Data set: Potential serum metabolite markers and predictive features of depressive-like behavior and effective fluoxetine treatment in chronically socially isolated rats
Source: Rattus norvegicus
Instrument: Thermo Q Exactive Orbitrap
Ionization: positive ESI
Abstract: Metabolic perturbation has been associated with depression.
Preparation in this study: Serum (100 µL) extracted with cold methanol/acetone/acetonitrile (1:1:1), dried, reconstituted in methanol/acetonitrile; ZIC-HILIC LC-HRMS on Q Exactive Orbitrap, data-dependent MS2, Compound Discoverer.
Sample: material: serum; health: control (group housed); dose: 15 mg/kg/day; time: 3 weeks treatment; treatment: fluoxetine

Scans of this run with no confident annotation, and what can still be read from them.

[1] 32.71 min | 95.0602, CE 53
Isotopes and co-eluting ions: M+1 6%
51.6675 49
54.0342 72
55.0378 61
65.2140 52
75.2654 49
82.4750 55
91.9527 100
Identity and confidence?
Tentative composition C5H7N2+. Some main peaks are unassigned, so the spectrum may be mixed.

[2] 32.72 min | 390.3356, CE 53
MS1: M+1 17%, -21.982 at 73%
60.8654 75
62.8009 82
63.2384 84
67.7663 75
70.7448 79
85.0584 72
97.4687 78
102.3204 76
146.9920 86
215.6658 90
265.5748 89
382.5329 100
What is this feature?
Tentative composition C25H44NO2+. A better scan would help confirm this. Some main peaks are unassigned, so the spectrum may be mixed.

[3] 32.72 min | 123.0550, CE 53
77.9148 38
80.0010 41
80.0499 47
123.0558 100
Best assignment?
Likely formula C6H6N2O ([M+H]+, ion C6H7N2O+). (p = 0.80) The spectrum may be mixed.
Assigned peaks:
- 80.0010 C3N2O+•
- 80.0499 C5H6N+ (loss of HNCO)
- 123.0558 C6H7N2O+ precursor
Candidates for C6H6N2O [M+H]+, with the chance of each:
- Nicotinamide, NC(=O)c1cccnc1, p=0.48
- Isonicotinamide, NC(=O)c1ccncc1, p=0.17
- 4H-pyrrolo[1,2-e][1,2,5]oxadiazine, C1=NOc2cccn2C1, p=0.08
- none of these, p=0.27

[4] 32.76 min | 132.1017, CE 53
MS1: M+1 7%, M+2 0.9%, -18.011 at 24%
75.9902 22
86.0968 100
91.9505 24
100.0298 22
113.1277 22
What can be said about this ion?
Likely formula C6H13NO2 ([M+H]+, ion C6H14NO2+). (p = 0.77).
Assigned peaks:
- 86.0968 C5H12N+ (loss of CH2O2)
Candidates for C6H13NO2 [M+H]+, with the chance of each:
- Isoleucine, CCC(C)C(N)C(=O)O, p=0.27
- Leucine, CC(C)CC(N)C(=O)O, p=0.06
- none of these, p=0.67

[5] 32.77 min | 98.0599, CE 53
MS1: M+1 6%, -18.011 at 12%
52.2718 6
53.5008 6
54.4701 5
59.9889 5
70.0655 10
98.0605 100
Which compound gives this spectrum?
Composition C5H8NO+; not identified further. A better scan would help confirm this.

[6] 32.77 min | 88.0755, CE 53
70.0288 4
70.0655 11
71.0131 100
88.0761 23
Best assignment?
Composition C4H10NO+; not identified further. A better scan would help confirm this. Some main peaks are unassigned, so the spectrum may be mixed. The spectrum may be mixed.

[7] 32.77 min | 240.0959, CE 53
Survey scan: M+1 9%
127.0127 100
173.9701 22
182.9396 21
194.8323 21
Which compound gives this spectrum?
Composition C13H17ClNO+; not identified further. The selected precursor is its M+2 isotope peak.

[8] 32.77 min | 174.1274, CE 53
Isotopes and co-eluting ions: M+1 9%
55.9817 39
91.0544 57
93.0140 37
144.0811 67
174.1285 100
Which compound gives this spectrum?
Likely formula C12H15N ([M+H]+, ion C12H16N+). (p = 0.77).
Assigned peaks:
- 91.0544 C7H7+ (loss of C5H9N)
- 144.0811 C10H10N+ (loss of C2H6)
- 174.1285 C12H16N+ precursor
Candidates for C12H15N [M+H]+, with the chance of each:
- C#CCNC(C)Cc1ccccc1, p=0.27
- 3,7,7-trimethyl-1H-cyclohepta[b]pyrrole, Cc1c[nH]c2c1=CC=CC(C)(C)C=2, p=0.05
- CC=C(C)C=C1C=CC=CC1=NC, p=0.04
- none of these, p=0.64

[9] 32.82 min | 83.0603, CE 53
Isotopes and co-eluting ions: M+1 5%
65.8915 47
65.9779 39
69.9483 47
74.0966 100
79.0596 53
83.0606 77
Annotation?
Tentative composition C4H7N2+. Some main peaks are unassigned, so the spectrum may be mixed.

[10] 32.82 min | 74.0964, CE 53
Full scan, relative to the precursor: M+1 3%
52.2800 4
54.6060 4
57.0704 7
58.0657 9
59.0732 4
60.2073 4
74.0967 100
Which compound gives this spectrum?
Composition C4H12N+; not identified further. (p = 1.00).
Assigned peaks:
- 57.0704 C4H9+ (loss of NH3)
- 58.0657 C3H8N+ (loss of CH4)
- 74.0967 C4H12N+ precursor
Candidates, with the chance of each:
- Tetramethylammonium, C[N+](C)(C)C as [M]+, p=0.30
- N,N-Dimethylethylamine, CCN(C)C as [M+H]+, p=0.09
- none of these, p=0.61

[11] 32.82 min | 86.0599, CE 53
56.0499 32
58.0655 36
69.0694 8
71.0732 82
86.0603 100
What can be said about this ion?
Likely formula C4H7NO ([M+H]+, ion C4H8NO+).

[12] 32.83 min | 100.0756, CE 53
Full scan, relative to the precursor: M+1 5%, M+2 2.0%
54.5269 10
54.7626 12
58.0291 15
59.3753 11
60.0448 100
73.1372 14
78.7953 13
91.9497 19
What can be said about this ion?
Composition C5H10NO+; not identified further. (p = 1.00).
Assigned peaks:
- 58.0291 C2H4NO+ (loss of C3H6)
- 60.0448 C2H6NO+ (loss of C3H4)

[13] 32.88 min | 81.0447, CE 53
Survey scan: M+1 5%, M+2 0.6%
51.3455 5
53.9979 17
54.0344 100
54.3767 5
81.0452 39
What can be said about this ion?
Likely formula C4H4N2 ([M+H]+, ion C4H5N2+). (p = 0.88).
Assigned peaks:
- 54.0344 C3H4N+ (loss of HCN)
- 81.0452 C4H5N2+ precursor
Candidates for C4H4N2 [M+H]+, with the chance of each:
- Pyrimidine, c1cncnc1, p=0.29
- Pyridazine, c1ccnnc1, p=0.07
- Pyrazine, c1cnccn1, p=0.07
- none of these, p=0.57

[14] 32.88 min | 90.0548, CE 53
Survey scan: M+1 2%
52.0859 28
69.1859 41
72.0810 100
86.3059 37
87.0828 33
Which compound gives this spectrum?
Composition C3H8NO2+; not identified further. A better scan would help confirm this. Some main peaks are unassigned, so the spectrum may be mixed.

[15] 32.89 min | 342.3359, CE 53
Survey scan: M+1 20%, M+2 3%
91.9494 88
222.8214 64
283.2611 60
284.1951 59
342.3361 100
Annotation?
Composition C21H44NO2+; not identified further. A better scan would help confirm this. Some main peaks are unassigned, so the spectrum may be mixed.

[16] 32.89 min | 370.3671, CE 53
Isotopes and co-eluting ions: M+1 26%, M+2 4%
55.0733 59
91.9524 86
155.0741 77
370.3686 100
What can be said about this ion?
Tentative composition C23H48NO2+. A better scan would help confirm this.

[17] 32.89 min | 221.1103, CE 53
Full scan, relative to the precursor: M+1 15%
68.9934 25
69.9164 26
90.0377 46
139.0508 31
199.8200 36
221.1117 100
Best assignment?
Best structure, with high confidence: Xylazine, Cc1cccc(C)c1NC1=NCCCS1 (C12H16N2S, [M+H]+).

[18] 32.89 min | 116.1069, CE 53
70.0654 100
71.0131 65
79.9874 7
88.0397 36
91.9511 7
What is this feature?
Composition C6H14NO+; not identified further. The spectrum may be mixed.

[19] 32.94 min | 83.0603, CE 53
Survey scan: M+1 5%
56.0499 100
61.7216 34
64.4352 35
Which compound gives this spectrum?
Likely formula C4H6N2 ([M+H]+, ion C4H7N2+). A better scan would help confirm this. (p = 0.71).
Assigned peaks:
- 56.0499 C3H6N+ (loss of HCN)
Candidates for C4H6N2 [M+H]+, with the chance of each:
- Fomepizole, Cc1cn[nH]c1, p=0.37
- 1-Methylimidazole, Cn1ccnc1, p=0.10
- 4-methylimidazole, Cc1cnc[nH]1, p=0.04
- none of these, p=0.49

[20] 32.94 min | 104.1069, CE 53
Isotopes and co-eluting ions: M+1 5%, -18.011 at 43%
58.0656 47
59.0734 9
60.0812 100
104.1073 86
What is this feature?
[M]+ of C5H14NO; best candidate, uncertain: Choline, C[N+](C)(C)CCO. Class: Organonitrogen compounds. (p = 0.67).
Assigned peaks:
- 58.0656 C3H8N+ (loss of C2H6O)
- 60.0812 C3H10N+ (loss of C2H4O)
- 104.1073 C5H14NO+ precursor
Candidates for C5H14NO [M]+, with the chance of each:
- Choline, C[N+](C)(C)CCO, p=0.67
- none of these, p=0.33

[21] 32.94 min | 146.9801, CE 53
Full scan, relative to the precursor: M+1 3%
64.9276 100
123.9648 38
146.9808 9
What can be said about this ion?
Reads as inorganic or metal-containing ion. A better scan would help confirm this. (p = 0.78)

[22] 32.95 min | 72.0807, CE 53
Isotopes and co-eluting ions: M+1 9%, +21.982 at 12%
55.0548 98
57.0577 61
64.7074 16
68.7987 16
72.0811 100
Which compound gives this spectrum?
Likely formula C4H9N ([M+H]+, ion C4H10N+). (p = 0.92).
Assigned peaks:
- 55.0548 C4H7+ (loss of NH3)
- 72.0811 C4H10N+ precursor
Candidates, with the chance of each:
- Pyrrolidine, C1CCNC1 as [M+H]+, p=0.26
- 1-amino-2-methylpropan-2-ol, CC(C)(O)CN as [M+H-H2O]+, p=0.05
- none of these, p=0.69

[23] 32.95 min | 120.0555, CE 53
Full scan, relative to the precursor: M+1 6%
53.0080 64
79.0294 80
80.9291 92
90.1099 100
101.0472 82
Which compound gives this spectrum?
Composition C6H6N3+; not identified further. A better scan would help confirm this. Some main peaks are unassigned, so the spectrum may be mixed.

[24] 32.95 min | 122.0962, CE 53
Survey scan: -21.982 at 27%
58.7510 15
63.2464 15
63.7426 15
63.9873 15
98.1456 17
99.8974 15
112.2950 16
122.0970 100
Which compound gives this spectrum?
Tentative composition C8H12N+. A better scan would help confirm this. Some main peaks are unassigned, so the spectrum may be mixed.
